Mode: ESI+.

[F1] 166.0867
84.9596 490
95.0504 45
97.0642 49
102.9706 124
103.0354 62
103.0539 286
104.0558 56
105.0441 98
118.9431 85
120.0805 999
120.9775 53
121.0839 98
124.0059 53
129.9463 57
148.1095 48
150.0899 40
Likely Phenylalanine, NC(Cc1ccccc1)C(=O)O (C9H11NO2, [M+H]+). This scan alone may not settle the call. Eluted at 108 s.
Ranked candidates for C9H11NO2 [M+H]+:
0.79 Phenylalanine, NC(Cc1ccccc1)C(=O)O
0.21 other
Annotated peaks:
120.0805: C8H10N+ phenylalanine immonium
103.0539: C8H7+ (loss of CH5NO2)
97.0642: C6H9O+ (loss of C3H3NO)

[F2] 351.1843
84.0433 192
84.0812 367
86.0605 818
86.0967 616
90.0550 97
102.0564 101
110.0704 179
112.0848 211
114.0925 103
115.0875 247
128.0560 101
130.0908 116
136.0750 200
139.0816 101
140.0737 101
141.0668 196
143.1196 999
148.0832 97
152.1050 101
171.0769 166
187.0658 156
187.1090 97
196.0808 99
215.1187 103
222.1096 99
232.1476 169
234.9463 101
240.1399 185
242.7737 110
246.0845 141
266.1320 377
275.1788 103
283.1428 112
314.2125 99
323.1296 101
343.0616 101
Tentative composition C19H28ClN2O2+. This scan alone may not settle the call. Eluted at 95 s.

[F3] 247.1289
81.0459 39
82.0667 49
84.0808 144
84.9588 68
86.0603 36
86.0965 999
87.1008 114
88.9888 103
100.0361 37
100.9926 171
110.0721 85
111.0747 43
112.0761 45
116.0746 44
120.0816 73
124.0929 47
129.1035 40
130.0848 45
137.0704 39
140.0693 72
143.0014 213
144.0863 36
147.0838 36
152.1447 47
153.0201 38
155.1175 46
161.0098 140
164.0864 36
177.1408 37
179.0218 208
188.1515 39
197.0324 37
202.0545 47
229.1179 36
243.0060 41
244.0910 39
Tentative composition C10H19N2O5+. Likely class: Carboxylic acids and derivatives. Eluted at 92 s.
Ranked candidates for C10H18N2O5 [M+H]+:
0.16 Ile-Asp, CCC(C)C(N)C(=O)NC(CC(=O)O)C(=O)O
0.05 Leu-Asp, CC(C)CC(N)C(=O)NC(CC(=O)O)C(=O)O
0.04 Asp-Ile, CCC(C)C(NC(=O)C(N)CC(=O)O)C(=O)O
0.75 other
Annotated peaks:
155.1175: C8H15N2O+ (loss of C2H4O4)
120.0816: C8H10N+
112.0761: C6H10NO+
86.0965: C5H12N+
84.0808: C5H10N+

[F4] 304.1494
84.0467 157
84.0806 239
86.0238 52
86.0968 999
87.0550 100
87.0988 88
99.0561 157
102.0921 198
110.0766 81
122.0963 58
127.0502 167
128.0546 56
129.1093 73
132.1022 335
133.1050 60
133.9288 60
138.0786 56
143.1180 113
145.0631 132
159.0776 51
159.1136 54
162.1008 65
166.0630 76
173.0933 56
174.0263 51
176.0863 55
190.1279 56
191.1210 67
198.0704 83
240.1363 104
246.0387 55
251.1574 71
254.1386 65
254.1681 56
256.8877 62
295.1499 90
The ion is C12H22N3O6+. This scan alone may not settle the call. Eluted at 109 s.
Ranked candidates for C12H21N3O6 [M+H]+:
0.19 Asp-Gly-Leu, CC(C)CC(NC(=O)CNC(=O)C(N)CC(=O)O)C(=O)O
0.05 Asp-Gly-Ile, CCC(C)C(NC(=O)CNC(=O)C(N)CC(=O)O)C(=O)O
0.04 Gly-Asp-Ile, CCC(C)C(NC(=O)C(CC(=O)O)NC(=O)CN)C(=O)O
0.04 Leu-Gly-Asp, CC(C)CC(N)C(=O)NCC(=O)NC(CC(=O)O)C(=O)O
0.68 other
Annotated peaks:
159.1136: C7H15N2O2+
145.0631: C8H7N3+•
143.1180: C7H15N2O+
132.1022: C6H14NO2+
127.0502: C5H7N2O2+
122.0963: C8H12N+
102.0921: C5H12NO+
99.0561: C4H7N2O+
87.0550: C3H7N2O+
86.0968: C5H12N+
86.0238: C3H4NO2+
84.0806: C5H10N+

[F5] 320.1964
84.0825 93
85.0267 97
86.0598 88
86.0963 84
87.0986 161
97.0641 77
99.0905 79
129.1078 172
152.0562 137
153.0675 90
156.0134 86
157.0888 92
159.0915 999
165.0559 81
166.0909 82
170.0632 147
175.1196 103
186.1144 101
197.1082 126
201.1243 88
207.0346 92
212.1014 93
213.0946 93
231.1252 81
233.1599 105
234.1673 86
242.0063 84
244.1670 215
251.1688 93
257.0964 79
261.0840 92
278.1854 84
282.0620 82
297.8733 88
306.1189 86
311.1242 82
By mass alone: 159.0915 C10H11N2+, 86.0963 C5H12N+, 86.0598 C4H8NO+. Often a marker: 159.0915 (tryptophan immonium); isomers are possible. Eluted at 97 s.

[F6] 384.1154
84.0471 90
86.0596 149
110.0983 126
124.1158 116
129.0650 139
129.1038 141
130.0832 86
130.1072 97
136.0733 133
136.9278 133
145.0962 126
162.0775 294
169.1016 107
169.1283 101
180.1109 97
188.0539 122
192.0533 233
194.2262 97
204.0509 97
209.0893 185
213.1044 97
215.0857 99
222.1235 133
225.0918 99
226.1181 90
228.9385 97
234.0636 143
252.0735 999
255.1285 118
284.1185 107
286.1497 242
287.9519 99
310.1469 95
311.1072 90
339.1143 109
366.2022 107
[M+H]+ of C14H17N5O8; best candidate, uncertain: S-N6-succinyladenosine, O=C(O)CC(Nc1ncnc2c1ncn2C1OC(CO)C(O)C1O)C(=O)O. Eluted at 101 s.
Ranked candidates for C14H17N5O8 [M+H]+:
0.53 S-N6-succinyladenosine, O=C(O)CC(Nc1ncnc2c1ncn2C1OC(CO)C(O)C1O)C(=O)O
0.04 Nc1nc2c(c(=O)[nH]1)n(CC=CC(=O)O)c(=O)n2C1OC(CO)C(O)C1O
0.43 other
Annotated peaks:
252.0735: C9H10N5O4+
234.0636: C11H10N2O4+•
226.1181: C10H16N3O3+
222.1235: C11H16N3O2+
192.0533: C9H8N2O3+•
188.0539: C5H8N4O4+•
162.0775: C7H8N5+
129.0650: C5H9N2O2+
86.0596: C4H8NO+

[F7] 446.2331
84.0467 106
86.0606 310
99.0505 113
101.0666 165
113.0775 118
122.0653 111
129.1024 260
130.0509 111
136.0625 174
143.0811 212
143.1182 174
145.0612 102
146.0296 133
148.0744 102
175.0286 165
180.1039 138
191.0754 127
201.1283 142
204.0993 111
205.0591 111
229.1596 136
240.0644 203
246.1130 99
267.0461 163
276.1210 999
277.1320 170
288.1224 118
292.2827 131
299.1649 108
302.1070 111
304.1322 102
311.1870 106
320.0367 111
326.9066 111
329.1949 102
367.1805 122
By mass alone: 145.0612 C5H9N2O3+, 143.1182 C7H15N2O+, 143.0811 C6H11N2O2+, 129.1024 C6H13N2O+, 86.0606 C4H8NO+. Eluted at 88 s.

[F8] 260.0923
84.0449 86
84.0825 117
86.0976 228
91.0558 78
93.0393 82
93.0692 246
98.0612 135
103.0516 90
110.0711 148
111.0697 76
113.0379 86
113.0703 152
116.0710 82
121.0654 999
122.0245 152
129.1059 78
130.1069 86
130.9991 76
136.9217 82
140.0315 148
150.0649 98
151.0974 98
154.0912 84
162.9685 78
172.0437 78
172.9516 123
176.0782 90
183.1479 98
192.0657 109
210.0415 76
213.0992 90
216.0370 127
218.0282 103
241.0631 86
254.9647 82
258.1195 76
Likely formula C14H13NO4 ([M+H]+, ion C14H14NO4+). This scan alone may not settle the call. Eluted at 106 s.
Annotated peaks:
192.0657: C10H10NO3+ (loss of C4H4O)
122.0245: C6H4NO2+
121.0654: C8H9O+
113.0379: C9H5+
93.0692: C7H9+
84.0449: C4H6NO+

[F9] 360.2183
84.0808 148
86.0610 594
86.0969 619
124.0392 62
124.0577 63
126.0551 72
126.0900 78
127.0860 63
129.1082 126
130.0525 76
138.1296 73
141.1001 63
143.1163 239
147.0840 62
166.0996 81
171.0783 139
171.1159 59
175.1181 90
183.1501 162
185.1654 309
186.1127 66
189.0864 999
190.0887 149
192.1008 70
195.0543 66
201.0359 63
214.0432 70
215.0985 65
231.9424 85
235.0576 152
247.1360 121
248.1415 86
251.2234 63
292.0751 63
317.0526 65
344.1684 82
Tentative composition C21H30NO4+. This scan alone may not settle the call. Some main peaks are unassigned, so the spectrum may be mixed. Eluted at 89 s.

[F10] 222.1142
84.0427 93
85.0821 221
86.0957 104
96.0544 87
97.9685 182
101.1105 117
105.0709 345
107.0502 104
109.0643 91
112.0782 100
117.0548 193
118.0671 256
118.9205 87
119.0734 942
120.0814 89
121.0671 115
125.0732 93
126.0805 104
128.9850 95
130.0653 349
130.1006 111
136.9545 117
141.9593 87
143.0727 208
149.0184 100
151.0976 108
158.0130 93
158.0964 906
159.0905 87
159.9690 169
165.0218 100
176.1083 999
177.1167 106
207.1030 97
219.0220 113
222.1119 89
Neutral losses: CH2O2 to 176.1083. By mass alone: 158.0964 C11H12N+, 130.0653 C9H8N+, 120.0814 C8H10N+, 117.0548 C5H9O3+. Often a marker: 130.0653 (indole methylene); isomers are possible. Eluted at 93 s.

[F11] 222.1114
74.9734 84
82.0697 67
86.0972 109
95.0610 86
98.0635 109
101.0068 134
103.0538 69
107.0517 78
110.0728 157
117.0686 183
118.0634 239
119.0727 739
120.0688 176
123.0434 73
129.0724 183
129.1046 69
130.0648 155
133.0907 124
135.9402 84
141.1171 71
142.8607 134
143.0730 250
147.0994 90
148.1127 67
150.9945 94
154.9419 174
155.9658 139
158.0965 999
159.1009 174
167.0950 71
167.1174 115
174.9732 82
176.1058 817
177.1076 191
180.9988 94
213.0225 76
The ion is C12H16NO3+. This scan alone may not settle the call. Eluted at 93 s.

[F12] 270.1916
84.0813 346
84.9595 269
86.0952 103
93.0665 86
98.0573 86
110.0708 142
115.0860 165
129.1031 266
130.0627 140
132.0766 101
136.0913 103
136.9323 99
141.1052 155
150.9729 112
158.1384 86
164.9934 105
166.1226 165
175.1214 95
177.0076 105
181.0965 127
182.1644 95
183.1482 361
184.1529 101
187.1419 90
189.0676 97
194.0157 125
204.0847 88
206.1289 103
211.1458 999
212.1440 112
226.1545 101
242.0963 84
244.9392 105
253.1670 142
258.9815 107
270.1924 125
Tentative composition C12H24N5O2+. This scan alone may not settle the call. Eluted at 97 s.

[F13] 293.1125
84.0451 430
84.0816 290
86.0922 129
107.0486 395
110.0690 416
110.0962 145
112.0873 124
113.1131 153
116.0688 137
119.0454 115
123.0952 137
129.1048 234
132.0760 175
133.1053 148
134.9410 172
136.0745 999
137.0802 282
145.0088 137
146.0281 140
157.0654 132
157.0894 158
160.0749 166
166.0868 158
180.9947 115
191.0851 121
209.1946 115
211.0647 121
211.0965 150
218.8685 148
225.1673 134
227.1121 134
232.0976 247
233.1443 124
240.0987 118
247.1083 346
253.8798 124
Tentative composition C14H17N2O5+. This scan alone may not settle the call. Eluted at 84 s.

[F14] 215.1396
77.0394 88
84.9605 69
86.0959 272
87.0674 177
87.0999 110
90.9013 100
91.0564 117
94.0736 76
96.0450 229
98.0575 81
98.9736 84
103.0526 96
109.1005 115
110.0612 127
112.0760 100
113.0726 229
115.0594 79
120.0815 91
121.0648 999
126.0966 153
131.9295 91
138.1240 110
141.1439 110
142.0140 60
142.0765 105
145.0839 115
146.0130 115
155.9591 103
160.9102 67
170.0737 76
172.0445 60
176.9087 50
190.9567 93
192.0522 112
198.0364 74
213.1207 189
Tentative composition C10H19N2O3+. This scan alone may not settle the call. Eluted at 109 s.
Annotated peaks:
121.0648: C8H9O+ (loss of C2H10N2O2)
120.0815: C8H10N+ (loss of C2H9NO3)
112.0760: C6H10NO+
109.1005: C8H13+
96.0450: C5H6NO+
86.0959: C5H12N+
77.0394: C6H5+

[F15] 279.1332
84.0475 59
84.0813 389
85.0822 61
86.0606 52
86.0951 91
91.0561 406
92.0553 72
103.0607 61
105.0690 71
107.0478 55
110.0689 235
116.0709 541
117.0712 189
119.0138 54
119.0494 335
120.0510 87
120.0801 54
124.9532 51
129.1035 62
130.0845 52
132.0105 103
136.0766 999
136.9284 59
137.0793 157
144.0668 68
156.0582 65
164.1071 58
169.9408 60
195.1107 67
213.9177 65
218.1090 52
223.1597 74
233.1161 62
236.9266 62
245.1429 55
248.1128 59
Tentative composition C14H19N2O4+. Likely class: Carboxylic acids and derivatives. Eluted at 98 s.
Ranked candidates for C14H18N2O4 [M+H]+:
0.15 tyrosyl-proline, NC(Cc1ccc(O)cc1)C(=O)N1CCCC1C(=O)O
0.85 other
Annotated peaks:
164.1071: C10H14NO+
136.0766: C8H10NO+
120.0801: C8H10N+
119.0494: C8H7O+
116.0709: C5H10NO2+
105.0690: C8H9+
86.0606: C4H8NO+
84.0813: C5H10N+

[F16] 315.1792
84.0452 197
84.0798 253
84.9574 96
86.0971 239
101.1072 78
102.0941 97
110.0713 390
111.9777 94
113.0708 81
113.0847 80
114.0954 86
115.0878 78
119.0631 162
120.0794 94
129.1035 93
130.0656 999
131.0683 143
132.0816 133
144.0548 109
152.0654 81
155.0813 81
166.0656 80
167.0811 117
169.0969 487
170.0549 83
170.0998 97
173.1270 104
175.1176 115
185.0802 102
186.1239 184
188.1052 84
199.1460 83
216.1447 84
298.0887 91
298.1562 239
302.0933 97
By mass alone: 155.0813 C7H11N2O2+, 130.0656 C9H8N+, 113.0708 C5H9N2O+, 110.0713 C5H8N3+, 101.1072 C5H13N2+. Often a marker: 130.0656 (indole methylene), 110.0713 (histidine immonium); isomers are possible. Eluted at 99 s.

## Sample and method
Source: Cutibacterium acnes
Mass spectrometer: maXis
Medium: fecal culture medium with bile salts
Strain: Propionibacterium acnes HL001PA1
Time: 72 h anaerobic incubation
Material: bacterial culture
Method: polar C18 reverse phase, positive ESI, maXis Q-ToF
Extract: methanol
Project: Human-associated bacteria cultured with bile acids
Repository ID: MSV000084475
